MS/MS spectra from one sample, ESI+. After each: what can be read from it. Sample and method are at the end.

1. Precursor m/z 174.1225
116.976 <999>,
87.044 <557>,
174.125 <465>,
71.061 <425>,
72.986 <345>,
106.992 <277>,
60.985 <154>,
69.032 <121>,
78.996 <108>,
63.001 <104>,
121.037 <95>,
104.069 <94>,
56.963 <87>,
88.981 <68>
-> Tentative composition C7H16N3O2+. This spectrum alone may not be enough to confirm it. Much of the strong signal is not assigned to this ion. It comes off at 4.3 min.

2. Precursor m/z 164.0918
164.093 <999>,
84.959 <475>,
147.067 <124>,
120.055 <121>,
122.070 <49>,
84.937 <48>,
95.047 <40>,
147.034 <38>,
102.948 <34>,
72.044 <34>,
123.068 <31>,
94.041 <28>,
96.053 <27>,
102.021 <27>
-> C7H10N5+; most likely C7H9N5 as [M+H]+. No structure assigned. It comes off at 3.9 min.

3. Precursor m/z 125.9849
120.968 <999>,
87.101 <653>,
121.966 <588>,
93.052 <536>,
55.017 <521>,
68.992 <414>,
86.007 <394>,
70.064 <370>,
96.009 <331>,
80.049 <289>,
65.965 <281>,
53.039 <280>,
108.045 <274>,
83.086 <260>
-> Losses from the precursor: C2H4O2 to 65.965. No formula scored well. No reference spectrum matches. It comes off at 4.1 min.

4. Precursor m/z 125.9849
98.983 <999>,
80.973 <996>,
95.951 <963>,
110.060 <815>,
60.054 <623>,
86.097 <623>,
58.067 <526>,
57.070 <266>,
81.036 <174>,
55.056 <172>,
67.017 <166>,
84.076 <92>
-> No formula scored well. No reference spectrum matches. It comes off at 4.5 min.

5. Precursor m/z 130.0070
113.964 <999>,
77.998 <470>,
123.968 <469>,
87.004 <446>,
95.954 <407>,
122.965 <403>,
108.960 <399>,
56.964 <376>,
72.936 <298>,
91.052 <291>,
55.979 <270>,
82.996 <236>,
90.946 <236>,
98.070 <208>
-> Likely iron adduct ion: FeC4H10O+. It comes off at 4.3 min.

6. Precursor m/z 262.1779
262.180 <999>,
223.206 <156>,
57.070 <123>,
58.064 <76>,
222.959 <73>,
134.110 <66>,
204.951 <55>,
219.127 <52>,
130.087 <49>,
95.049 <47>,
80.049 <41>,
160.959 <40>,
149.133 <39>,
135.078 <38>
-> Tentative composition C16H24NO2+. It comes off at 4.4 min.

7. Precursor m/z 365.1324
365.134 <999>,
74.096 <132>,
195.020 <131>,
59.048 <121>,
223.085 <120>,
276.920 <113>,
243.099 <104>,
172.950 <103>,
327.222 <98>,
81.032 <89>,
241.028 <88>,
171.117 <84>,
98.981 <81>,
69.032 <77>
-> Tentative composition C20H22NaO5+. It comes off at 4.0 min.

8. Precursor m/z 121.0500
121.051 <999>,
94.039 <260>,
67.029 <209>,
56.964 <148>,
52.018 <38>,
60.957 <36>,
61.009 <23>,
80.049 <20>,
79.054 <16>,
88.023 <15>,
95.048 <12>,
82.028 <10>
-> [M+H]+ of C5H4N4, probably Purine, c1ncc2nc[nH]c2n1. It comes off at 4.1 min.
Assigned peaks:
121.051 = C5H5N4+ (precursor)
94.039 = C4H4N3+ (HCN lost)
67.029 = C3H3N2+ (C2H2N2 lost)
52.018 = C3H2N+ (C2H3N3 lost)
Possible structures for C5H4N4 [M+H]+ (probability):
Purine, c1ncc2nc[nH]c2n1 (70%)
2,4,7,8-tetrazabicyclo[4.2.1]nona-1(8),2,4,6(9)-tetraene, C1=NC=Nc2cc1[nH]n2 (3%)
other (27%)

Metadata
Organism or sample type: Streptomyces sp.
Material: culture broth
Medium: GYM
Strain: CBMAI 2043
Extract: XAD resin adsorption
Data set: Endophytic Streptomyces sp. CBMAI 2043
Repository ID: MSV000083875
